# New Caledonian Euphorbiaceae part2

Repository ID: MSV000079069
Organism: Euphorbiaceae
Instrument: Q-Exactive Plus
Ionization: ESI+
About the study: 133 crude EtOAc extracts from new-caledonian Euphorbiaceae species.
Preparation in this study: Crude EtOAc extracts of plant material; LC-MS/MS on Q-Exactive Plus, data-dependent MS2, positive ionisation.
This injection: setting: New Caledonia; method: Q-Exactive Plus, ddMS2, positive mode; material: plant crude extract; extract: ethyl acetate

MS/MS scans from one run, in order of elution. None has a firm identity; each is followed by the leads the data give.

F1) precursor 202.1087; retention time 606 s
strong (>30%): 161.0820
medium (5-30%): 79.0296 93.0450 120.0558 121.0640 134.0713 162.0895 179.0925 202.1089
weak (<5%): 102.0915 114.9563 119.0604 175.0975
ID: Low-mass fragments fit 134.0713 C7H8N3+, 120.0558 C6H6N3+, 93.0450 C5H5N2+, 79.0296 C4H3N2+.

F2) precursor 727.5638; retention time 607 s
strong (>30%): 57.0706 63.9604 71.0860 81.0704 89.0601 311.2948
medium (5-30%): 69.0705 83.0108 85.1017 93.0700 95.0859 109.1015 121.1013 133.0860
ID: Low-mass fragments fit 109.1015 C8H13+, 95.0859 C7H11+, 93.0700 C7H9+, 89.0601 C4H9O2+, 85.1017 C6H13+, 81.0704 C6H9+, 71.0860 C5H11+, 69.0705 C5H9+, 57.0706 C4H9+.

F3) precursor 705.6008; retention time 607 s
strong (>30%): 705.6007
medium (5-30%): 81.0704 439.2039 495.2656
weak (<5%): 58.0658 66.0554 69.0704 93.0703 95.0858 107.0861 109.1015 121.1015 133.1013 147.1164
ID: Low-mass fragments fit 109.1015 C8H13+, 107.0861 C8H11+, 95.0858 C7H11+, 93.0703 C7H9+, 81.0704 C6H9+, 69.0704 C5H9+, 58.0658 C3H8N+.

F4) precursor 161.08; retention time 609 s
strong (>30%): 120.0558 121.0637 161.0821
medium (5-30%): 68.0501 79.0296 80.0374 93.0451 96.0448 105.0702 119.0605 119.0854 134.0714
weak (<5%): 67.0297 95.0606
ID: Low-mass fragments fit 96.0448 C5H6NO+, 95.0606 C5H7N2+, 93.0451 C5H5N2+, 79.0296 C4H3N2+, 68.0501 C4H6N+, 67.0297 C3H3N2+.

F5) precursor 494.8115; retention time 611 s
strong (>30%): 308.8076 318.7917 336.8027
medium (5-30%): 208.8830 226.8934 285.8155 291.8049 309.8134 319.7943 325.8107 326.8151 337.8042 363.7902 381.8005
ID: Reads as inorganic or metal-containing ion.

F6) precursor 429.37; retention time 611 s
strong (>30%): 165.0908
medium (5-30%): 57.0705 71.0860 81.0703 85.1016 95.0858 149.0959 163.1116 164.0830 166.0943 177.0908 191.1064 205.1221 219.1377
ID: Low-mass fragments fit 95.0858 C7H11+, 85.1016 C6H13+, 81.0703 C6H9+, 71.0860 C5H11+, 57.0705 C4H9+.

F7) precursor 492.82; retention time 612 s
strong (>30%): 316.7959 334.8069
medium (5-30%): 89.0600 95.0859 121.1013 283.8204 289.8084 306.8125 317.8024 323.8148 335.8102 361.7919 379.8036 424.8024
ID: Reads as inorganic or metal-containing ion.

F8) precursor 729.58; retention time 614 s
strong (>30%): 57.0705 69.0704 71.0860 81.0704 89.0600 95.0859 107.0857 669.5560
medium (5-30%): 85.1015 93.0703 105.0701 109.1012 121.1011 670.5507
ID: Low-mass fragments fit 109.1012 C8H13+, 107.0857 C8H11+, 105.0701 C8H9+, 95.0859 C7H11+, 93.0703 C7H9+, 89.0600 C4H9O2+, 85.1015 C6H13+, 81.0704 C6H9+, 71.0860 C5H11+, 69.0704 C5H9+, 57.0705 C4H9+.

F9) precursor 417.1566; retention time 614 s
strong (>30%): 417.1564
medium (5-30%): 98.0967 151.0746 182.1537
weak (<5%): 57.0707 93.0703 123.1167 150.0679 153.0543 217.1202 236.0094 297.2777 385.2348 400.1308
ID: Low-mass fragments fit 98.0967 C6H12N+, 57.0707 C4H9+.

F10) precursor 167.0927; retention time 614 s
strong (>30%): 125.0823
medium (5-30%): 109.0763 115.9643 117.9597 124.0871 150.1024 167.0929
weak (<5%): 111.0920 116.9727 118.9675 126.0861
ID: Low-mass fragments fit 125.0823 C5H9N4+, 124.0871 C6H10N3+, 109.0763 C6H9N2+.

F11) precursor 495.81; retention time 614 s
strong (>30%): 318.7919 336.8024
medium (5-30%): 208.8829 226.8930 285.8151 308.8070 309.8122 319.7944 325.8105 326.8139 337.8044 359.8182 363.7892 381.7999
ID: Reads as inorganic or metal-containing ion.

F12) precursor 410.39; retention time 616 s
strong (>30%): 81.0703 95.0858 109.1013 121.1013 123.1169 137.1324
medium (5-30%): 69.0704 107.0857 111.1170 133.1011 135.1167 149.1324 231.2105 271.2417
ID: Low-mass fragments fit 149.1324 C11H17+, 137.1324 C10H17+, 123.1169 C9H15+, 111.1170 C8H15+, 109.1013 C8H13+, 107.0857 C8H11+, 95.0858 C7H11+, 81.0703 C6H9+, 69.0704 C5H9+.

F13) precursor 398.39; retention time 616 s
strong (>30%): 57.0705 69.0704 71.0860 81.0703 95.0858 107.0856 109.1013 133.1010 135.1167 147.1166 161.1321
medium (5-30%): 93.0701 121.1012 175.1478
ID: Low-mass fragments fit 161.1321 C12H17+, 147.1166 C11H15+, 109.1013 C8H13+, 107.0856 C8H11+, 95.0858 C7H11+, 93.0701 C7H9+, 81.0703 C6H9+, 71.0860 C5H11+, 69.0704 C5H9+, 57.0705 C4H9+.

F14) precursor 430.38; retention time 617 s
strong (>30%): 165.0908
medium (5-30%): 57.0705 71.0861 85.1015 95.0858 149.0960 163.1115 164.0830 166.0942 177.0907 191.1064 205.1221 311.2940 430.3802
ID: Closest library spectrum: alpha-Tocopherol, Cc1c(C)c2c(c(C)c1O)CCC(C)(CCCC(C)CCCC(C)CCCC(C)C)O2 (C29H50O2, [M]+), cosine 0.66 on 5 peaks; too weak to name it. Low-mass fragments fit 95.0858 C7H11+, 85.1015 C6H13+, 71.0861 C5H11+, 57.0705 C4H9+.

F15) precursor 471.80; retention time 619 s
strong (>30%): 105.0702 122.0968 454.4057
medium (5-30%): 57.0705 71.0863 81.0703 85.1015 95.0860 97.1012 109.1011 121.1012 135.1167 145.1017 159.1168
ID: Low-mass fragments fit 159.1168 C12H15+, 145.1017 C11H13+, 122.0968 C8H12N+, 109.1011 C8H13+, 105.0702 C8H9+, 97.1012 C7H13+, 95.0860 C7H11+, 85.1015 C6H13+, 81.0703 C6H9+, 71.0863 C5H11+, 57.0705 C4H9+.

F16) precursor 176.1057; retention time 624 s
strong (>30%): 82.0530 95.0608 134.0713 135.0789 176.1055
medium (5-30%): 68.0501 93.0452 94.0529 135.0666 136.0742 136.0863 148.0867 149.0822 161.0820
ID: Low-mass fragments fit 148.0867 C8H10N3+, 135.0666 C6H7N4+, 134.0713 C7H8N3+, 68.0501 C4H6N+.

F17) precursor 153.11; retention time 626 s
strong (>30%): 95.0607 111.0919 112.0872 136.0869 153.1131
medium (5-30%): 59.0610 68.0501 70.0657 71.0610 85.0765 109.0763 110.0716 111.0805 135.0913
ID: Low-mass fragments fit 85.0765 C4H9N2+, 71.0610 C3H7N2+, 70.0657 C4H8N+, 59.0610 C2H7N2+.

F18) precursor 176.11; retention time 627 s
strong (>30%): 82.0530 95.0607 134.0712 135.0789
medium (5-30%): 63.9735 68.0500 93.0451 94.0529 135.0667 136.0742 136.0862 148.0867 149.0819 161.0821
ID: Unassigned.

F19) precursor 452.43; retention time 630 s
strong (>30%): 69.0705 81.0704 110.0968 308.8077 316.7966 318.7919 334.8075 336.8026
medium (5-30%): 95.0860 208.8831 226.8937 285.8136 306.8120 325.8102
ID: Low-mass fragments fit 110.0968 C7H12N+, 95.0860 C7H11+, 81.0704 C6H9+, 69.0705 C5H9+.

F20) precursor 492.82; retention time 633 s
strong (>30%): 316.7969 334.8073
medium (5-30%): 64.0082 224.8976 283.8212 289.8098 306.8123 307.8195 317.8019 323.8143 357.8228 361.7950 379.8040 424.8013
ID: Reads as inorganic or metal-containing ion.

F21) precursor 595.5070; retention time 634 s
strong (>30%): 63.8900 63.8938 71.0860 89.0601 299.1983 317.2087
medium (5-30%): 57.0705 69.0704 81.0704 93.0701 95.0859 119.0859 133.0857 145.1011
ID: Low-mass fragments fit 145.1011 C11H13+, 119.0859 C9H11+, 95.0859 C7H11+, 93.0701 C7H9+, 89.0601 C4H9O2+, 81.0704 C6H9+, 71.0860 C5H11+, 69.0704 C5H9+, 57.0705 C4H9+.

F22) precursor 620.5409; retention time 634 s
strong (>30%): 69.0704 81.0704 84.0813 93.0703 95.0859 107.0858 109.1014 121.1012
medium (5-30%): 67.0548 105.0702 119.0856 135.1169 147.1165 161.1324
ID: Low-mass fragments fit 161.1324 C12H17+, 147.1165 C11H15+, 119.0856 C9H11+, 109.1014 C8H13+, 107.0858 C8H11+, 105.0702 C8H9+, 95.0859 C7H11+, 93.0703 C7H9+, 84.0813 C5H10N+, 81.0704 C6H9+, 69.0704 C5H9+, 67.0548 C5H7+.

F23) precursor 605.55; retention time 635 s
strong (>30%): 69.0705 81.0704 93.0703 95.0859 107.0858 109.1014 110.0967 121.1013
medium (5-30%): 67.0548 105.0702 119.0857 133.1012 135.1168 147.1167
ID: Low-mass fragments fit 147.1167 C11H15+, 119.0857 C9H11+, 110.0967 C7H12N+, 109.1014 C8H13+, 107.0858 C8H11+, 105.0702 C8H9+, 95.0859 C7H11+, 93.0703 C7H9+, 81.0704 C6H9+, 69.0705 C5H9+, 67.0548 C5H7+.

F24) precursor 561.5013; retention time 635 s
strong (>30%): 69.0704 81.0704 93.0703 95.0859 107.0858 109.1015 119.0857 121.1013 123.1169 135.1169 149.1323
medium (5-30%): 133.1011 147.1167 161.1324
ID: Low-mass fragments fit 161.1324 C12H17+, 149.1323 C11H17+, 147.1167 C11H15+, 123.1169 C9H15+, 119.0857 C9H11+, 109.1015 C8H13+, 107.0858 C8H11+, 95.0859 C7H11+, 93.0703 C7H9+, 81.0704 C6H9+, 69.0704 C5H9+.

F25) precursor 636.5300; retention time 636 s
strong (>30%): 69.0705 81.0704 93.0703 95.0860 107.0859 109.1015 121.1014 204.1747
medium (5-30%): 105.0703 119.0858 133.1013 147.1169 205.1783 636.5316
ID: Low-mass fragments fit 147.1169 C11H15+, 119.0858 C9H11+, 109.1015 C8H13+, 107.0859 C8H11+, 105.0703 C8H9+, 95.0860 C7H11+, 93.0703 C7H9+, 81.0704 C6H9+, 69.0705 C5H9+.

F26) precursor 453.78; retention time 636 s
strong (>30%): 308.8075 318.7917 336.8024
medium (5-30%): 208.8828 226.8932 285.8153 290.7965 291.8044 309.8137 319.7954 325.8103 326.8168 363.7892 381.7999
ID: Reads as inorganic or metal-containing ion.

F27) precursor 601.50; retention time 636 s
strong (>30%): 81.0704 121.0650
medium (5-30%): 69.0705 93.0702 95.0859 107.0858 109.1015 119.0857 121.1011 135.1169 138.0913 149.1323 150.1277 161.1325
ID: Low-mass fragments fit 161.1325 C12H17+, 150.1277 C10H16N+, 149.1323 C11H17+, 138.0913 C8H12NO+, 121.0650 C8H9O+, 119.0857 C9H11+, 109.1015 C8H13+, 107.0858 C8H11+, 95.0859 C7H11+, 93.0702 C7H9+, 81.0704 C6H9+, 69.0705 C5H9+.

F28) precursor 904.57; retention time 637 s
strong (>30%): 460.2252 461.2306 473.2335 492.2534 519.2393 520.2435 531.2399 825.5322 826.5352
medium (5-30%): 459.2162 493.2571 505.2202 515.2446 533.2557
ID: Ion formula probably C55H75N4O7+. Likely class: Tetrapyrroles and derivatives. The selected precursor is its M+1 isotope peak.

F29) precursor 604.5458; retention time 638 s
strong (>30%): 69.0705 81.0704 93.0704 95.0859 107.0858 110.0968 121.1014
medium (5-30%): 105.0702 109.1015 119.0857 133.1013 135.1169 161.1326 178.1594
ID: Low-mass fragments fit 161.1326 C12H17+, 119.0857 C9H11+, 110.0968 C7H12N+, 109.1015 C8H13+, 107.0858 C8H11+, 105.0702 C8H9+, 95.0859 C7H11+, 93.0704 C7H9+, 81.0704 C6H9+, 69.0705 C5H9+.
